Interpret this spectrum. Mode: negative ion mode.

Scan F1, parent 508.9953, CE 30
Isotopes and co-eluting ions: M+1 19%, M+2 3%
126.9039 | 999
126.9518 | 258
Likely inorganic or metal-containing ion. Retention time: 1.3 min.

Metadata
Organism or sample type: Arabidopsis thaliana
Instrument: Thermo Q Exactive HF hybrid Orbitrap
Preparation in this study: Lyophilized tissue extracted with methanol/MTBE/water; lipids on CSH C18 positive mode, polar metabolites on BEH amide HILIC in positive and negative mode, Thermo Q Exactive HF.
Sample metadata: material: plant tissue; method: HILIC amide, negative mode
Study: Arabidopsis Nit1 knockout metabolomics
